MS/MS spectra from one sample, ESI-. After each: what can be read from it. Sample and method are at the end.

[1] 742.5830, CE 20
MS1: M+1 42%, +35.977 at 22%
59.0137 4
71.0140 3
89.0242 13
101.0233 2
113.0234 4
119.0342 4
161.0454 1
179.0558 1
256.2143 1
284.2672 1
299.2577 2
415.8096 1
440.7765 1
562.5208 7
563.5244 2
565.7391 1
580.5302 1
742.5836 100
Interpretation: Likely the lipid HexCer 36:1;O3 (C42H81NO9, [M-H]-). RT 524 s.
Peaks:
  742.5836 C42H80NO9- (precursor)
  580.5302 C36H70NO4- (C6H10O5 lost)
  562.5208 C36H68NO3- (C6H12O6 lost)
  299.2577 C18H35O3-
  179.0558 C6H11O6-
  161.0454 C6H9O5-
  119.0342 C4H7O4-
  113.0234 C5H5O3-
  101.0233 C4H5O3-
  89.0242 C3H5O3-
  71.0140 C3H3O2-
  59.0137 C2H3O2-

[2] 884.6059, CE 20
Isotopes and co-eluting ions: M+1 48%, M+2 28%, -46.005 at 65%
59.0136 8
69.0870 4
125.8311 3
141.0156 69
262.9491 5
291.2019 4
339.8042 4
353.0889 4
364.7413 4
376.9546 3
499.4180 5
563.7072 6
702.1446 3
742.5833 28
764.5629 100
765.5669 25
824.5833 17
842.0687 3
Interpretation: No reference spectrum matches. Formula: undetermined. Mass differences fit C2H4O2 to 824.5833. Small ions: 59.0136 C2H3O2-. RT 524 s.

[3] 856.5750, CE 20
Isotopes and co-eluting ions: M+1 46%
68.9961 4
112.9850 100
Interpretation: Likely the lipid HexCer 36:1;O3 (C42H81NO9, [M+CF3COO]-). Another ion of the same compound would help confirm this. RT 525 s.
Peaks:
  112.9850 C2F3O2-

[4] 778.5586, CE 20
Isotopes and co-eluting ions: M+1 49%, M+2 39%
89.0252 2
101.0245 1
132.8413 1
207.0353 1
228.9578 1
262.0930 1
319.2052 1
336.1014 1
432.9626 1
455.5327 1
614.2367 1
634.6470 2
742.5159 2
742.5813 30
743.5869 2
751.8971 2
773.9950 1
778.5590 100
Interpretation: Ion formula probably C41H81NO10P-. RT 525 s.

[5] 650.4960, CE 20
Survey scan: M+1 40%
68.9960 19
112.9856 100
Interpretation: Likely the lipid Cer 34:1;O2 (C34H67NO3, [M+CF3COO]-). Another ion of the same compound would help confirm this. RT 536 s.
Peaks:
  112.9856 C2F3O2-
  68.9960 CF3-

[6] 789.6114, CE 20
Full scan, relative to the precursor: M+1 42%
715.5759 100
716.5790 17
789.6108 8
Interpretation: Likely the lipid SM 36:1;O2 (C41H83N2O6P, [M+CH3COO]-). RT 536 s.
Peaks:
  789.6108 C43H86N2O8P- (precursor)
  715.5759 C40H80N2O6P- (C3H6O2 lost)

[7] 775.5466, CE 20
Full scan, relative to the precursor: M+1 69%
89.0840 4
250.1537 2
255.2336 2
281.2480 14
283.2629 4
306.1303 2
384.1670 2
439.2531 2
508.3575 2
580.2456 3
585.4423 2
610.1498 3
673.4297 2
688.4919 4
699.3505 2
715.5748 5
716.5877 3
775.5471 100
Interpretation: Ion formula probably C42H80O10P-. RT 543 s.

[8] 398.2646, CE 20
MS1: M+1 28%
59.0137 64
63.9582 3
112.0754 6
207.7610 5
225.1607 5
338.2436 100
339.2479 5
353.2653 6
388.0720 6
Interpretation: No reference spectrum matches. Formula candidates: C20H36N3O5- (43% of fragment height). Mass differences fit C2H4O2 to 338.2436. Small ions: 59.0137 C2H3O2-. RT 551 s.

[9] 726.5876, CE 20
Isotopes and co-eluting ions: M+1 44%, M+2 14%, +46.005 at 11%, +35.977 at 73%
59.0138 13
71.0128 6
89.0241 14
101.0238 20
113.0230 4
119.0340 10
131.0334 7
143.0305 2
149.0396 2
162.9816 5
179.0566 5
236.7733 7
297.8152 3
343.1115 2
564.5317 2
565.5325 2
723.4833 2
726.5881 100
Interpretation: Likely the lipid HexCer 36:1;O2 (C42H81NO8, [M-H]-). RT 557 s.
Peaks:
  726.5881 C42H80NO8- (precursor)
  565.5325 C40H69O- (C2H11NO7 lost)
  179.0566 C6H11O6-
  119.0340 C4H7O4-
  101.0238 C4H5O3-
  89.0241 C3H5O3-
  71.0128 C3H3O2-
  59.0138 C2H3O2-

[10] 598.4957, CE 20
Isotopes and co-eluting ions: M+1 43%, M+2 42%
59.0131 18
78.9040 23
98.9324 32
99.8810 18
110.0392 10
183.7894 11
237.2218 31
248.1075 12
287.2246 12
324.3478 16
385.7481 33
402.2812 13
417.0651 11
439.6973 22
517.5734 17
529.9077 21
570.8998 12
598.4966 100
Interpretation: Composition C36H69ClNO3-; not identified further. Another ion of the same compound would help confirm this. Some main peaks are unassigned, so the spectrum may be mixed. RT 559 s.

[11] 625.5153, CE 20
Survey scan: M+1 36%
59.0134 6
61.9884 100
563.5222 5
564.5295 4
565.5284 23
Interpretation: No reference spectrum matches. Formula candidates: C36H69N2O6- (72% of fragment height). Small ions: 59.0134 C2H3O2-. RT 563 s.

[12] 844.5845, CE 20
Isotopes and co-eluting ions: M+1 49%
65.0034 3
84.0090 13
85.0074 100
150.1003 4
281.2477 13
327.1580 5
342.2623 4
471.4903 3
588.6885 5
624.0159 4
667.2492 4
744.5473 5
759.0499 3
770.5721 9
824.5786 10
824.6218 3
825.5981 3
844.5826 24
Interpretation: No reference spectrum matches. Formula: undetermined. Mass differences fit HF to 824.5786. Small ions: 84.0090 C3H2NO2-. RT 569 s.

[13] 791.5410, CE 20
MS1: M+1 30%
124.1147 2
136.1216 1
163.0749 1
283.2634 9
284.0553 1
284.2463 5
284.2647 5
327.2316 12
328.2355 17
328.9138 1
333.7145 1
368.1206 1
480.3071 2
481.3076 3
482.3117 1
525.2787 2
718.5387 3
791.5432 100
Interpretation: Composition C45H77NO8P-; not identified further. The selected precursor is its M+1 isotope peak. RT 574 s.

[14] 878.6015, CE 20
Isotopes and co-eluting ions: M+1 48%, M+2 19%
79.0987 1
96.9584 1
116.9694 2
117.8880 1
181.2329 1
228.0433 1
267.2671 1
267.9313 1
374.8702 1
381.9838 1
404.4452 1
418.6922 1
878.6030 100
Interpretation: Ion formula probably C46H88NO12S-. RT 576 s.

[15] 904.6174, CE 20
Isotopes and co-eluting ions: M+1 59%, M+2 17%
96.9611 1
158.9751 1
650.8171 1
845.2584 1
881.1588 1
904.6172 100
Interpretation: Ion formula probably C48H90NO12S-. RT 577 s.

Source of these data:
Source given for the study: Mesocricetus auratus
MS platform: Agilent 6545 QTOF
Run details: chromatography: Reversed phase; Agilent InfinityLab Poroshell 120 EC-C18 (100 x 3mm,2.7um); material: Brain
Project: Advanced Lipidomics Using UHPLC-ESI-QTOF-MS/MS Reveals Novel Lipids in Hibernating Syrian Hamsters
